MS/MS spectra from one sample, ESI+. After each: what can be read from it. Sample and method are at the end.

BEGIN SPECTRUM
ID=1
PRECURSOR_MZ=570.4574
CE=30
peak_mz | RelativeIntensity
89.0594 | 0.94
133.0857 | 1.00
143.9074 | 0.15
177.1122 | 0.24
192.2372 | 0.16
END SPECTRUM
Best ion formula, uncertain: C29H64NO9+. (p = 0.72). Elutes at 15.9 min.

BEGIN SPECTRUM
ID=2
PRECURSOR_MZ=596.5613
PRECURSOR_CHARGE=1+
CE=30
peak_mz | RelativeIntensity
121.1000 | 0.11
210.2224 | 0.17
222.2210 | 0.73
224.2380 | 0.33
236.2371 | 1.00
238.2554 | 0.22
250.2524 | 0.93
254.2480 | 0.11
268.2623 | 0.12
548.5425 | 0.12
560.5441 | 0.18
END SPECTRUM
A weak lead: Cer 37:1;O3, C37H73NO4, [M+H]+. (p = 0.55). Elutes at 15.9 min.

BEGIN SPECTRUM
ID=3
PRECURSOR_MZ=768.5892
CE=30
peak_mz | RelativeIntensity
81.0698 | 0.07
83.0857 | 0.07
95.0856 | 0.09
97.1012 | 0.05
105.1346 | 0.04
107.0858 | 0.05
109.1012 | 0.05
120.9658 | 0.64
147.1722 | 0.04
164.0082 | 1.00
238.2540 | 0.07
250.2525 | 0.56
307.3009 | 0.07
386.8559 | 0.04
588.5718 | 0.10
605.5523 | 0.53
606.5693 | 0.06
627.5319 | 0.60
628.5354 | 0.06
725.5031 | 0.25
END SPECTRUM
Ion formula C44H83NO7P+; adduct and structure open. A better scan would help confirm this. The spectrum may be mixed. Elutes at 15.9 min.

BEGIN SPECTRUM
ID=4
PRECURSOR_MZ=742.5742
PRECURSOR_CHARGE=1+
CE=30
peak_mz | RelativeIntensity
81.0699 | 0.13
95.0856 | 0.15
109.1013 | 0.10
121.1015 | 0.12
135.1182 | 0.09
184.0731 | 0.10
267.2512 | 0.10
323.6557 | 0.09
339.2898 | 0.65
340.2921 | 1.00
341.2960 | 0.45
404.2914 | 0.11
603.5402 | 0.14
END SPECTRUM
Main product ions: 339.2898 C21H39O3+, 121.1015 C9H13+, 95.0856 C7H11+, 81.0699 C6H9+. Best ion formula, uncertain: C42H81NO7P+. (p = 0.76). Elutes at 15.8 min.

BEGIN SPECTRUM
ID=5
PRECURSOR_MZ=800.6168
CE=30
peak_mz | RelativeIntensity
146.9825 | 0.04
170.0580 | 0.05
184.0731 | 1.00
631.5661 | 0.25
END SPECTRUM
Fragments: 631.5661 C41H75O4+, 184.0731 C5H15NO4P+. [M+H]+ of C45H86NO8P; a weak lead is CCCCCC=CCC=CCCCCCCCC(=O)OC(COC(=O)CCCCCCCCCCCCCCCCCCC)COP(=O)(O)OCCN(C)C or something close to it. Likely class: Glycerophospholipids. (p = 0.53). Elutes at 15.9 min.

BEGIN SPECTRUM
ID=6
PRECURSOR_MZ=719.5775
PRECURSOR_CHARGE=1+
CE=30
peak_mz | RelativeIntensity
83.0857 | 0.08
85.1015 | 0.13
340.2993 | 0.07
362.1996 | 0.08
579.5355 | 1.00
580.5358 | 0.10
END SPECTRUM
Ion formula C40H81NO7P+; adduct and structure open. The selected precursor is its M+1 isotope peak. Elutes at 15.9 min.

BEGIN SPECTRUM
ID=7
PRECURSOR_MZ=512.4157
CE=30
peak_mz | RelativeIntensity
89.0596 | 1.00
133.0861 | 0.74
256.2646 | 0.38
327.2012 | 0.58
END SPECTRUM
Fragments: 133.0861 C6H13O3+, 89.0596 C4H9O2+. Likely formula C26H54O8 ([M+NH4]+, ion C26H58NO8+). Likely class: Organooxygen compounds. (p = 0.72). Elutes at 15.9 min.
Possible structures for C26H54O8 [M+NH4]+ (probability): Dodecylheptaglycol, CCCCCCCCCCCCOCCOCCOCCOCCOCCOCCOCCO: 0.34; CCCCCCOCCOCCOCCOCCOCCOCCOCCOCCCCCC: 0.09; CCCCCCCOCCOCCOCCOCCOCCOCCOCCOCCCCC: 0.07; other: 0.50

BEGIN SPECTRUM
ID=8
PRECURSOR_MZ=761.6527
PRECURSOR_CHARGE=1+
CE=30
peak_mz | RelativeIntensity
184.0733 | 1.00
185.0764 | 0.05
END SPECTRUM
Likely formula C43H89N2O6P ([M+H]+, ion C43H90N2O6P+). (p = 0.88). Elutes at 15.9 min.

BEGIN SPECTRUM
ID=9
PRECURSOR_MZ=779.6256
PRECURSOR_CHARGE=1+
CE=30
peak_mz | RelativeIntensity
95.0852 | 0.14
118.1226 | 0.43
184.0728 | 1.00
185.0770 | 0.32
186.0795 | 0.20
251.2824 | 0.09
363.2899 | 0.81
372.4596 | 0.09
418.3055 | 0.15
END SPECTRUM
By mass alone: 118.1226 C6H16NO+, 95.0852 C7H11+. Elutes at 15.9 min.

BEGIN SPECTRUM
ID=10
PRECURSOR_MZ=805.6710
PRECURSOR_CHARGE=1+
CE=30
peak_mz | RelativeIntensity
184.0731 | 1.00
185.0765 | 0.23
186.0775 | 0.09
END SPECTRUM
Best ion formula, uncertain: C45H92N2O7P+. The selected precursor is its M+2 isotope peak. (p = 0.68). Elutes at 15.8 min.

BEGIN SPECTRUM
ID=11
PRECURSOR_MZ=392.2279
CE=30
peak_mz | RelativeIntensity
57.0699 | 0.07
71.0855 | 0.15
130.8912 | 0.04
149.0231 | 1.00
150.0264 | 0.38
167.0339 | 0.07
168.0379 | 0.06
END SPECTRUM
Best ion formula, uncertain: C18H34NO8+. The call may need more than this one scan. (p = 0.73) The spectrum may be mixed. Elutes at 15.9 min.

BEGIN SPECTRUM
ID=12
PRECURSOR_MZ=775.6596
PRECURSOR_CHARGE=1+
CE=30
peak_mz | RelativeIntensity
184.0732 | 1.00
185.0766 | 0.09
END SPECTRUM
Probably SM 39:1;O2, C44H89N2O6P, as [M+H]+. The selected precursor is its M+2 isotope peak. (p = 0.72). Elutes at 15.9 min.

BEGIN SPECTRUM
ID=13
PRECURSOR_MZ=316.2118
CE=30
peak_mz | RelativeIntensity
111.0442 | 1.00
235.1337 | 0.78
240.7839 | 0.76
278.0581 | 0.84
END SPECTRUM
Best ion formula, uncertain: C16H30NO5+. Elutes at 15.9 min.

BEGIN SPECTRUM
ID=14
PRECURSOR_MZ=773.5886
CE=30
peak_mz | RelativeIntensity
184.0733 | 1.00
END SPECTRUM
Best ion formula, uncertain: C43H83NO8P+. The spectrum may be mixed. Elutes at 15.9 min.

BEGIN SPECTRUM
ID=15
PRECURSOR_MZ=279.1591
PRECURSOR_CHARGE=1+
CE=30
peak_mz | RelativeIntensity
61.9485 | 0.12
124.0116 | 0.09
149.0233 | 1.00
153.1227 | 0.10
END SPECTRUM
Best ion formula, uncertain: C16H23O4+. Likely class: Benzene and substituted derivatives. (p = 0.89). Elutes at 15.9 min.
Possible structures for C16H22O4 [M+H]+ (probability): Dibutyl phthalate, CCCCOC(=O)c1ccccc1C(=O)OCCCC: 0.26; Diisobutyl phthalate, CC(C)COC(=O)c1ccccc1C(=O)OCC(C)C: 0.05; Octyl hydrogen phthalate, CCCCCCCCOC(=O)c1ccccc1C(=O)O: 0.05; other: 0.64

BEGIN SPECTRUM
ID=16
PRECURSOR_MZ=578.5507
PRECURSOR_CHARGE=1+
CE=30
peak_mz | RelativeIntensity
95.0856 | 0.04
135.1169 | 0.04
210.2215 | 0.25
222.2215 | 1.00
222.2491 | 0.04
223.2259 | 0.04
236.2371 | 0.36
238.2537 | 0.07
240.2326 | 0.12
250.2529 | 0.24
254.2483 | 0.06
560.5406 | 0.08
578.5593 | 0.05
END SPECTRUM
A weak lead: Cer 37:2;O2, C37H71NO3, [M+H]+. (p = 0.66). Elutes at 15.9 min.

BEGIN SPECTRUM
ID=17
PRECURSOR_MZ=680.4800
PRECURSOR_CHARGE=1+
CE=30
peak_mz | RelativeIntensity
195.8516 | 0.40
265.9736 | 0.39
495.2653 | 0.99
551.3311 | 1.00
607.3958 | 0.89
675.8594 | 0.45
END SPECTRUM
Best ion formula, uncertain: C42H67NO4P+. A better scan would help confirm this. Elutes at 15.8 min.

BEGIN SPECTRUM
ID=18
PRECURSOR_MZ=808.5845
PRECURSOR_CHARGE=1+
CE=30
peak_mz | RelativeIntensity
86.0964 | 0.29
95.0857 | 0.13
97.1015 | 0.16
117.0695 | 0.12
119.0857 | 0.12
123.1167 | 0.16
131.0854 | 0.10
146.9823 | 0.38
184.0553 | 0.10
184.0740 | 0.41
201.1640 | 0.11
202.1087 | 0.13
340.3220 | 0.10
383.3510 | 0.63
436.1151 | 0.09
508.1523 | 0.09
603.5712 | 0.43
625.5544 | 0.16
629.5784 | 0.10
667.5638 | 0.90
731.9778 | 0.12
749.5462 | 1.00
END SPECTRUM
Precursor loses C2H8NO4P to 667.5638. Best ion formula, uncertain: C44H84NNaO8P+. Likely class: Glycerophospholipids. This ion alone may not settle the call. (p = 0.90). Elutes at 15.9 min.

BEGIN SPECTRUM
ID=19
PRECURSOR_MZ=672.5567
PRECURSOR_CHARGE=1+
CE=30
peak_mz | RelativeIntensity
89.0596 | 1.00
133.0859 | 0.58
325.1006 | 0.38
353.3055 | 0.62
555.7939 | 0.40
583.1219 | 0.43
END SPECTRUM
Best ion formula, uncertain: C42H74NO5+. Elutes at 15.9 min.

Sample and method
Organism: Caenorhabditis elegans
MS platform: Thermo Orbitrap ID-X Tribrid
Study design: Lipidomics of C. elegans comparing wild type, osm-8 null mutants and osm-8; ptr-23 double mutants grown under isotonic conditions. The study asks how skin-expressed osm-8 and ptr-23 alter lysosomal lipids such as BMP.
Medium: NGM plates with OP50, 51 mM NaCl
Material: whole worms (day 1 adults)
Method: positive mode lipidomics, C18
Time: day 1 adult
Genotype: wild type
Project: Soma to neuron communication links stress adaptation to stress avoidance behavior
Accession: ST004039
